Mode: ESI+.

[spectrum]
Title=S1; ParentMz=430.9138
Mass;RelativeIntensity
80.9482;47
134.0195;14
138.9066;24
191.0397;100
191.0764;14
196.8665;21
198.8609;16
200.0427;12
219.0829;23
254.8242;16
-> Likely salt cluster ion: C6H6O12Na7+. This scan alone may not settle the call. Estimated probability 0.83. tR 0.2 min.

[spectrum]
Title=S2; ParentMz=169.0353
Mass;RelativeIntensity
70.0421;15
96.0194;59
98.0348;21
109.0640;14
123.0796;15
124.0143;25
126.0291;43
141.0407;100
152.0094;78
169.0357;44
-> Formula candidates: C5H5N4O3+, score 0.97. The first would be C5H4N4O3 as [M+H]+. If C5H5N4O3+: main product ions: 141.0407 C4H5N4O2+, 126.0291 C4H4N3O2+, 124.0143 C4H2N3O2+, 98.0348 C3H4N3O+, 96.0194 C3H2N3O+. Losses from the precursor: NH3 to 152.0094, CO to 141.0407, HNCO to 126.0291, CH3NO to 124.0143. tR 0.3 min.

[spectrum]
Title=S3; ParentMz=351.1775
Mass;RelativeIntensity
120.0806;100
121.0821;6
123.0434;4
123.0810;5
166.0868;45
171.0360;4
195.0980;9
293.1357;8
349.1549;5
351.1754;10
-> Formula candidates: C14H27N2O8+, score 0.08. Small ions: 120.0806 C8H10N+. tR 0.5 min.

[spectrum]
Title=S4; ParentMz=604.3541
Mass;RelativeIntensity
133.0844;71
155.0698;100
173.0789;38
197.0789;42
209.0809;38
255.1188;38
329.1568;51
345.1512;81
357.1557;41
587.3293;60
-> Composition C26H54NO14+; not identified further. This scan alone may not settle the call. tR 3.8 min.

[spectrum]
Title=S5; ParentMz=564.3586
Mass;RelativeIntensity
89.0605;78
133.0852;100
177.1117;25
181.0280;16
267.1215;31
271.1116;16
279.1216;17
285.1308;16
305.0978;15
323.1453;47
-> [M+NH4]+ of C24H50O13; best candidate, uncertain: dodecaethylene glycol, OCCOCCOCCOCCOCCOCCOCCOCCOCCOCCOCCOCCO. Likely class: Organooxygen compounds. Estimated probability 0.70. tR 3.8 min.
Peak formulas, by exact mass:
- m/z 177.1117 C8H17O4+
- m/z 133.0852 C6H13O3+
- m/z 89.0605 C4H9O2+
Possible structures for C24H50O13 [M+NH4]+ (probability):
- dodecaethylene glycol, OCCOCCOCCOCCOCCOCCOCCOCCOCCOCCOCCOCCO (70%)
- OCCOCCOCCOCCOCCOCCCCOCCOCCOCCOCCOCCOO (5%)
- COC(COCCOCCOCCOCCOCCOCCOCCOCCOCCOCCO)OC (4%)
- other (21%)

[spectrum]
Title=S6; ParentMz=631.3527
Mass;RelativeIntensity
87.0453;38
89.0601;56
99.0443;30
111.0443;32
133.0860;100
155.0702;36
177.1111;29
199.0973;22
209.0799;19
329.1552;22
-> C28H55O15+; most likely C28H54O15 as [M+H]+. No structure assigned. Estimated probability 0.71. tR 3.9 min.
Peak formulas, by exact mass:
- m/z 329.1552 C23H21O2+
- m/z 199.0973 C10H15O4+
- m/z 155.0702 C8H11O3+
- m/z 133.0860 C6H13O3+
- m/z 111.0443 C6H7O2+
- m/z 99.0443 C5H7O2+
- m/z 89.0601 C4H9O2+
Possible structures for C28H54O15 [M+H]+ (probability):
- OCCOCCOCCOCCOCCOCCOC1COC2C(OCCOCCOCCOCCOCCO)COC12 (in silico) (5%)
- O=C(O)CCCCC(=O)OCCOCCOCCOCCOCCOCCOCCOCCOCCOCCOCCO (4%)
- O=C(CCCCC(=O)OCCOCCOCCOCCOCCOCCO)OCCOCCOCCOCCOCCO (in silico) (3%)
- other (88%)

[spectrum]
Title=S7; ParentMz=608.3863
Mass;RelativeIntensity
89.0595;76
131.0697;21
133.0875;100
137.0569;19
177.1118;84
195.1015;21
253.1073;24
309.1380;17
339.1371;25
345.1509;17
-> Ion formula probably C26H58NO14+. tR 3.9 min.

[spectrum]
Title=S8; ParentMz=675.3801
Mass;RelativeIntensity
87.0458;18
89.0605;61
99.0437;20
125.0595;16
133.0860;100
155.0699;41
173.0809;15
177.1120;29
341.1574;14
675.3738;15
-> Ion formula probably C30H59O16+. This scan alone may not settle the call. Estimated probability 0.78. tR 3.9 min.
Peak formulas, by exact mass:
- m/z 675.3738 C30H59O16+ (precursor)
- m/z 177.1120 C8H17O4+
- m/z 173.0809 C8H13O4+
- m/z 155.0699 C8H11O3+
- m/z 133.0860 C6H13O3+
- m/z 125.0595 C7H9O2+
- m/z 99.0437 C5H7O2+
- m/z 89.0605 C4H9O2+
Possible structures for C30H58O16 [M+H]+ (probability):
- O=C(O)CCCCC(=O)OCCOCCOCCOCCOCCOCCOCCOCCOCCOCCOCCOCCO (11%)
- COC(=O)CCOCCOCCOCCOCCOCCOCCOCCOCCOCCOCCOCCOCCC(=O)OC (3%)
- other (86%)

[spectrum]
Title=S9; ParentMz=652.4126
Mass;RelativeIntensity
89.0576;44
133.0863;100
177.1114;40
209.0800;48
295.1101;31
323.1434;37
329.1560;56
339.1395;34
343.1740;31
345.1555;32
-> Composition C28H62NO15+; not identified further. This scan alone may not settle the call. tR 4.0 min.

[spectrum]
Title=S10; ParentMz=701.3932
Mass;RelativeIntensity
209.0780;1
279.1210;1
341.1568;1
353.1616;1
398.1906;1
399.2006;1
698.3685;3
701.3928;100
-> Ion formula probably C30H62NaO16+. Another ion of the same compound would help confirm this. tR 4.1 min.

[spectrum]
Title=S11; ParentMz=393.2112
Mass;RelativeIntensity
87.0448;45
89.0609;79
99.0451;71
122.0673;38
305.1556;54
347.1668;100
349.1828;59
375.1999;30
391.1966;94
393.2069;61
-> Small ions: 87.0448 C4H7O2+. tR 4.1 min.

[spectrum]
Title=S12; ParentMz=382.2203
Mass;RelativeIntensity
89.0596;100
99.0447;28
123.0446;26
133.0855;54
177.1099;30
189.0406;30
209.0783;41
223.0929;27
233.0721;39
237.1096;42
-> Small ions: 99.0447 C5H7O2+, 89.0596 C4H9O2+. tR 4.1 min.

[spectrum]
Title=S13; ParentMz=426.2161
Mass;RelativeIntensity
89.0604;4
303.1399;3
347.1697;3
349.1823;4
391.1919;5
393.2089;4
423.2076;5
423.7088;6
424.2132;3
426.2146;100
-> Small ions: 89.0604 C4H9O2+. tR 4.1 min.

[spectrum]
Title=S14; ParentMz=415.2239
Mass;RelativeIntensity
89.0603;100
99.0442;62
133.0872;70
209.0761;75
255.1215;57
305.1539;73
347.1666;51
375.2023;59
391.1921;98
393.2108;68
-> Small ions: 99.0442 C5H7O2+, 89.0603 C4H9O2+. tR 4.1 min.

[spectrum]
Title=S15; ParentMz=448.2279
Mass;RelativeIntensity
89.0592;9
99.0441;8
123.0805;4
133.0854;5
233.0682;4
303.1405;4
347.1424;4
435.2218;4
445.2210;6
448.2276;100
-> Small ions: 99.0441 C5H7O2+, 89.0592 C4H9O2+. tR 4.2 min.

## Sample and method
Study organism: Homo sapiens
MS platform: maXis
Study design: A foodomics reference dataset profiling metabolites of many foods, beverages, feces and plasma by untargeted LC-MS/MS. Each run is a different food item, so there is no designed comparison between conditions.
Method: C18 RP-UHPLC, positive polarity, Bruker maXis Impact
Extract: ethanol
Title: CIAO C18-LC-MS/MS Positive Polarity
